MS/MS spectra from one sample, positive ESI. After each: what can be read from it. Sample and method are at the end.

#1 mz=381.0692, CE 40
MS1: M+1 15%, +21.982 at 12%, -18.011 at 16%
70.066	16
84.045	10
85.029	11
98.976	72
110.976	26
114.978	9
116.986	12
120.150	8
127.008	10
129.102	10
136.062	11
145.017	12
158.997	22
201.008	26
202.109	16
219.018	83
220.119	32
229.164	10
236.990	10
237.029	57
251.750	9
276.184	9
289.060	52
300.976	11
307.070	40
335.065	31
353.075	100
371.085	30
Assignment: Mass differences fit CO to 353.075, CH2O2 to 335.065, C2H2O3 to 307.070, C6H10O5 to 219.018. Small ions: 85.029 C4H5O2+, 84.045 C4H6NO+, 70.066 C4H8N+. Often a marker: 70.066 (proline immonium); isomers are possible. tR 4.9 min.

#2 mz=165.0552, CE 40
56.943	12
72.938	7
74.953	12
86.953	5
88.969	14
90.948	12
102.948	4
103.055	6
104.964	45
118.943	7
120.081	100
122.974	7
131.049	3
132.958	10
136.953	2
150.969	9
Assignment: Small ions: 103.055 C8H7+. The spectrum may be mixed. tR 4.9 min.

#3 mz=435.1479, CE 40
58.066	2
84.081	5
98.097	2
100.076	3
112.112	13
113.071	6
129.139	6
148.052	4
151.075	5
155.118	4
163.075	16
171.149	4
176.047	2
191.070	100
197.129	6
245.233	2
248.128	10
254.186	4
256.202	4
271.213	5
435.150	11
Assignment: Small ions: 129.139 C7H17N2+, 113.071 C5H9N2O+, 112.112 C7H14N+. The spectrum may be mixed. tR 4.9 min.

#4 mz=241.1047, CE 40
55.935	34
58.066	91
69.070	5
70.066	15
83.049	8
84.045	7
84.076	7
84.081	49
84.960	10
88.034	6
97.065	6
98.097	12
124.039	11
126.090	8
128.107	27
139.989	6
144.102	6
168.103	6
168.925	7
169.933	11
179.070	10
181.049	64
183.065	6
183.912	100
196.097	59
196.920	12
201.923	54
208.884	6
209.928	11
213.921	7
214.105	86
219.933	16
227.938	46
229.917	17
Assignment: Small ions: 168.103 C9H14NO2+, 98.097 C6H12N+, 97.065 C6H9O+, 84.081 C5H10N+, 84.045 C4H6NO+, 83.049 C5H7O+, 70.066 C4H8N+, 69.070 C5H9+. Often a marker: 84.081 (lysine or pipecolate immonium), 70.066 (proline immonium); isomers are possible. The spectrum may be mixed. tR 4.9 min.

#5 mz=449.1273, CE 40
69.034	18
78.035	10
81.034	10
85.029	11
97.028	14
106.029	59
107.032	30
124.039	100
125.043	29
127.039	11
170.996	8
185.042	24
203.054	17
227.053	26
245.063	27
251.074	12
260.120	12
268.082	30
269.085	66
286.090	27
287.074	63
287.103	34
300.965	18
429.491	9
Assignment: Ion formula probably C16H26NaO13+. This ion alone may not settle the call. The spectrum may be mixed. tR 4.9 min.

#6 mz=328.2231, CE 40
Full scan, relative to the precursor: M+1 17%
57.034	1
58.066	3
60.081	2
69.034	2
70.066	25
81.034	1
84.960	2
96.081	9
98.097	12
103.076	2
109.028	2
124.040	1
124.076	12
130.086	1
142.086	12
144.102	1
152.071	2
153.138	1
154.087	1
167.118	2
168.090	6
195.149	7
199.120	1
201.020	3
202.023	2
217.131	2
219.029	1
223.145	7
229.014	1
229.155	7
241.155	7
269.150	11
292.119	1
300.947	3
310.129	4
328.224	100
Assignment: Ion formula probably C16H30N3O4+. The call may need more than this one scan. tR 4.9 min.
Fragment ions: 328.224 C16H30N3O4+ (precursor); 269.150 C13H21N2O4+ (C3H9N lost); 241.155 C12H21N2O3+ (C4H9NO lost); 229.155 C11H21N2O3+ (C5H9NO lost); 223.145 C12H19N2O2+; 195.149 C11H19N2O+; 168.090 C8H12N2O2+•; 167.118 C9H15N2O+; 154.087 C8H12NO2+; 153.138 C9H17N2+; 152.071 C8H10NO2+; 144.102 C7H14NO2+; 142.086 C7H12NO2+; 130.086 C6H12NO2+; 124.076 C7H10NO+; 124.040 C6H6NO2+; 109.028 C6H5O2+; 103.076 C5H11O2+; 98.097 C6H12N+; 96.081 C6H10N+; 81.034 C5H5O+; 70.066 C4H8N+; 69.034 C4H5O+; 60.081 C3H10N+; 58.066 C3H8N+; 57.034 C3H5O+
Ranked candidates for C16H29N3O4 [M+H]+: Ile-Val-Pro, CCC(C)C(N)C(=O)NC(C(=O)N1CCCC1C(=O)O)C(C)C (6%); Ile-Pro-Val, CCC(C)C(N)C(=O)N1CCCC1C(=O)NC(C(=O)O)C(C)C (5%); something else (89%)

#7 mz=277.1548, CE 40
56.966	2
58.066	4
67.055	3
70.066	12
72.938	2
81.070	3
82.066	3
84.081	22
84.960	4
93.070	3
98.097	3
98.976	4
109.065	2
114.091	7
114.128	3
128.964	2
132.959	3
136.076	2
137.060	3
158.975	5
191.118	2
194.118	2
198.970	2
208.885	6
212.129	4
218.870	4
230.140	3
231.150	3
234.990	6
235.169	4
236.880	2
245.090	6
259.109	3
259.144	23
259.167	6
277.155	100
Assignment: Ion formula probably C15H21N2O3+. This scan alone may not settle the call. The spectrum may be mixed. tR 4.9 min.
Fragment ions: 277.155 C15H21N2O3+ (precursor); 259.144 C15H19N2O2+ (H2O lost); 231.150 C14H19N2O+ (CH2O2 lost); 212.129 C11H18NO3+ (C4H3N lost); 194.118 C11H16NO2+ (C4H5NO lost); 191.118 C11H15N2O+ (C4H6O2 lost); 137.060 C8H9O2+; 136.076 C8H10NO+; 114.128 C7H16N+; 114.091 C6H12NO+; 109.065 C7H9O+; 98.097 C6H12N+; 93.070 C7H9+; 84.081 C5H10N+; 82.066 C5H8N+; 81.070 C6H9+; 70.066 C4H8N+; 67.055 C5H7+; 58.066 C3H8N+

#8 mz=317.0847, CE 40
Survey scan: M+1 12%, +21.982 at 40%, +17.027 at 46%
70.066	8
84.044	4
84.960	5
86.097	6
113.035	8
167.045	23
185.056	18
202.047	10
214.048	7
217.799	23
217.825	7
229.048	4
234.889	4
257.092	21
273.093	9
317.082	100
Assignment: Small ions: 113.035 C4H5N2O2+, 86.097 C5H12N+, 84.044 C4H6NO+, 70.066 C4H8N+. Often a marker: 86.097 (leucine or isoleucine immonium), 84.044 (glutamate or glutamine fragment), 70.066 (proline immonium); isomers are possible. tR 4.9 min.

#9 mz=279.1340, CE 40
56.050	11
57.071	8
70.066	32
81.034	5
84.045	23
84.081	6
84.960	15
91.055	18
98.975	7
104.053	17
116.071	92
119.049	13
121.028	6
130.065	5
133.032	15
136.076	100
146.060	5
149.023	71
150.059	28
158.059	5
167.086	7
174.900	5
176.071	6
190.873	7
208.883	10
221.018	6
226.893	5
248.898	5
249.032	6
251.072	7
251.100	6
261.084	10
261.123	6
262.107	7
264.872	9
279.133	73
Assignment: Ranked ion formulas (unconfirmed): C14H19N2O4+, score 0.94. Top candidate: [M+H]+ of C14H18N2O4. Assuming C14H19N2O4+: fragment formulas: 176.071 C10H10NO2+, 167.086 C13H11+, 158.059 C10H8NO+, 149.023 C8H5O3+, 146.060 C9H8NO+, 136.076 C8H10NO+, 130.065 C9H8N+, 121.028 C7H5O2+, 119.049 C8H7O+, 116.071 C5H10NO2+, 91.055 C7H7+, 84.081 C5H10N+, 84.045 C4H6NO+, 81.034 C5H5O+, 70.066 C4H8N+, 57.071 C4H9+, 56.050 C3H6N+. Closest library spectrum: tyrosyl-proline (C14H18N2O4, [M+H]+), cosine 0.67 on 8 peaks; too weak to name it. The spectrum may be mixed. tR 4.9 min.

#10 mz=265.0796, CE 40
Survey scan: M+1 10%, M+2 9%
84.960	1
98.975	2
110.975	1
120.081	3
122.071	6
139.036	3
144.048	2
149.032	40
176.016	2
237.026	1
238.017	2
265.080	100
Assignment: Tentatively Thymidine, Cc1cn(C2CC(O)C(CO)O2)c(=O)[nH]c1=O (C10H14N2O5, [M+Na]+). Likely class: Pyrimidine nucleosides. tR 4.9 min.
Fragment ions: 265.080 C10H14N2NaO5+ (precursor); 149.032 C5H6N2NaO2+; 120.081 C8H10N+
Ranked candidates for C10H14N2O5 [M+Na]+: Thymidine, Cc1cn(C2CC(O)C(CO)O2)c(=O)[nH]c1=O (52%); Cc1cn(C2OCC(O)C2CO)c(=O)nc1O (4%); something else (44%)

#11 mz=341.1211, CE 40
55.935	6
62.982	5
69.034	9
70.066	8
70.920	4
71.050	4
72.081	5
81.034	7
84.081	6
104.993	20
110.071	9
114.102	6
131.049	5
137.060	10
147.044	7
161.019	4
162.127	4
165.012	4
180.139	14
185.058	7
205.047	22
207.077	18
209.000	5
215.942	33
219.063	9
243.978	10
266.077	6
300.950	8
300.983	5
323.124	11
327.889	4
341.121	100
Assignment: C15H18N4NaO4+; most likely C15H18N4O4 as [M+Na]+. No structure assigned. This ion alone may not settle the call. The spectrum may be mixed. tR 4.9 min.
Fragment ions: 341.121 C15H18N4NaO4+ (precursor); 266.077 C12H11N4NaO2+•; 219.063 C10H12NaO4+; 207.077 C10H11N2O3+; 205.047 C9H10NaO4+; 185.058 C10H10NaO2+; 161.019 C5H4N3NaO2+•; 147.044 C9H7O2+; 137.060 C8H9O2+; 131.049 C9H7O+; 114.102 C5H12N3+; 110.071 C5H8N3+; 84.081 C5H10N+; 81.034 C5H5O+; 72.081 C4H10N+; 71.050 C4H7O+; 70.066 C4H8N+; 69.034 C4H5O+

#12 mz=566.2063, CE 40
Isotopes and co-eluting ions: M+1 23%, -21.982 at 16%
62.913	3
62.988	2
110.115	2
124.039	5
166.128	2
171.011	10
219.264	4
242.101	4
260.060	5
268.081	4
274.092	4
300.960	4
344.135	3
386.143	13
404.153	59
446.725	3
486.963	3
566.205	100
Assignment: Ion formula probably C21H37NNaO15+. tR 4.9 min.
Fragment ions: 566.205 C21H37NNaO15+ (precursor); 404.153 C15H27NNaO10+; 386.143 C15H25NNaO9+; 344.135 C15H22NO8+; 274.092 C11H16NO7+; 268.081 C10H15NNaO6+; 242.101 C9H17NNaO5+; 124.039 C6H6NO2+

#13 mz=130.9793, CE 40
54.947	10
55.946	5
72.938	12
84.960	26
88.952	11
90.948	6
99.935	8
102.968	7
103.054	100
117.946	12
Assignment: Reads as inorganic or metal-containing ion. The spectrum may be mixed. tR 4.9 min.

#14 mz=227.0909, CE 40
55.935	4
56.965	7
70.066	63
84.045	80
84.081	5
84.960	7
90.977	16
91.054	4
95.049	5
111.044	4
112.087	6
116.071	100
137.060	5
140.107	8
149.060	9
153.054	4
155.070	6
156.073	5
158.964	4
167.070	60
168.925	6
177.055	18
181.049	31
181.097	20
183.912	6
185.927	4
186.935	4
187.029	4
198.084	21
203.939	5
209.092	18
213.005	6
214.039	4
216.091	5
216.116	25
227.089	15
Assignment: Mass differences fit C2H6O to 181.049, C2H4O2 to 167.070. Small ions: 116.071 C5H10NO2+, 112.087 C5H10N3+, 95.049 C6H7O+, 84.081 C5H10N+, 84.045 C4H6NO+, 70.066 C4H8N+. Often a marker: 84.045 (glutamate or glutamine fragment), 70.066 (proline immonium); isomers are possible. The spectrum may be mixed. tR 4.9 min.

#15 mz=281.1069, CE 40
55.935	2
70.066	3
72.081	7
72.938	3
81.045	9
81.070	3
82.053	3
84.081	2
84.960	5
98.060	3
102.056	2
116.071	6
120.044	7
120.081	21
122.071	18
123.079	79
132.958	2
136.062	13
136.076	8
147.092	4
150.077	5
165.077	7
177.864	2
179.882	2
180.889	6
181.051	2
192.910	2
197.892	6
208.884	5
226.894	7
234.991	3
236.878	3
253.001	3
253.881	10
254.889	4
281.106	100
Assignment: Ranked ion formulas (unconfirmed): C12H17N4O2S+, score 0.79. Top candidate: [M+H]+ of C12H16N4O2S. Assuming C12H17N4O2S+: assigned ions: 165.077 C7H9N4O+, 147.092 C9H11N2+, 136.076 C8H10NO+, 122.071 C6H8N3+, 120.081 C8H10N+, 120.044 C7H6NO+, 116.071 C5H10NO2+, 81.045 C4H5N2+, 72.081 C4H10N+. The spectrum may be mixed. tR 4.9 min.

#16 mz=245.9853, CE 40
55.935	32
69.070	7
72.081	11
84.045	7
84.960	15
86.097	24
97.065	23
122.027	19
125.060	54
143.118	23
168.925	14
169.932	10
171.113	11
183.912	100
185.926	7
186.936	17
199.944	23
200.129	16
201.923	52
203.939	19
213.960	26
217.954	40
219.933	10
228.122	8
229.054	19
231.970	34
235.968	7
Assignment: Reads as inorganic or metal-containing ion. The spectrum may be mixed. tR 5.0 min.

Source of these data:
Organism: Triticum aestivum
MS platform: Thermo Q Exactive HF-X Orbitrap
Method: positive polarity, C18
Material: grain
Strain: Zhengmai 7698
Extract: 80% methanol
Sample: sample source: wheat grains; cultivar: ZM7698
Dataset: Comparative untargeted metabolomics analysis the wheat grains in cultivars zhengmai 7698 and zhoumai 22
